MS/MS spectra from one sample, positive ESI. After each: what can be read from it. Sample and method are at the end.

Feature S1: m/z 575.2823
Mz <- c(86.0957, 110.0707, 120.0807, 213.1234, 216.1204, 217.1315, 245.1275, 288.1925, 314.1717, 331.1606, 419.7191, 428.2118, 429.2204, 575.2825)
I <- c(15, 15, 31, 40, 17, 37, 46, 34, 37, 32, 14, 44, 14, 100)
ion <- c("C5H12N+", "C5H8N3+", "C8H10N+", "C10H17N2O3+", NA, "C11H15N5+•", "C14H17N2O2+", NA, NA, "C13H23N4O6+", NA, "C18H30N5O7+", NA, "precursor")
Interpretation: Likely formula C27H38N6O8 ([M+H]+, ion C27H39N6O8+). Observed at 2.1 min.
Ranked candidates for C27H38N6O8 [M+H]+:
NC(=O)CCC(NC(=O)C1CCCN1C(=O)C1CCCN1C(=O)C(N)Cc1ccccc1)C(=O)NC(CO)C(=O)O (25%)
not listed (75%)

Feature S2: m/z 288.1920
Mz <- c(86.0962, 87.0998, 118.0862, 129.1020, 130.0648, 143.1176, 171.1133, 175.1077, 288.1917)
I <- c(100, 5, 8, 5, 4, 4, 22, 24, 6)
ion <- c("C5H12N+", NA, "C5H12NO2+", "C6H13N2O+", "C9H8N+", "C7H15N2O+", NA, "C7H15N2O3+", "precursor")
Interpretation: Tentatively Ile-Gly-Val, CCC(C)C(N)C(=O)NCC(=O)NC(C(=O)O)C(C)C or a related isomer (C13H25N3O4, [M+H]+). Class: Polypeptides. Observed at 2.1 min.
Ranked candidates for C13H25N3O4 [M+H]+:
Ile-Gly-Val, CCC(C)C(N)C(=O)NCC(=O)NC(C(=O)O)C(C)C (56%)
Leu-Gly-Val, CC(C)CC(N)C(=O)NCC(=O)NC(C(=O)O)C(C)C (6%)
not listed (38%)

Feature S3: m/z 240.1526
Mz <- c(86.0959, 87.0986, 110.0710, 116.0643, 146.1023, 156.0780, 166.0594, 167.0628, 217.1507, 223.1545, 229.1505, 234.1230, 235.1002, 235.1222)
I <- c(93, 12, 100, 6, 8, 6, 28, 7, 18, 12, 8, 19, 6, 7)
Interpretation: Formula candidates: C12H22N3S+ (37% of fragment height). If right, neutral C12H21N3S, [M+H]+. Assuming C12H22N3S+: assigned ions: 110.0710 C5H8N3+, 86.0959 C5H12N+. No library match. Observed at 2.1 min.

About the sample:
Study organism: Homo sapiens
Instrument: maXis
Run details: material: culture supernatant; strain: Streptococcus sp. ACS2; setting: aerobic; extract: SPE, 100% methanol elution; method: C18 reverse phase, positive ESI, maXis Impact HD; medium: tryptic soy broth
Project: HMP cultures full set
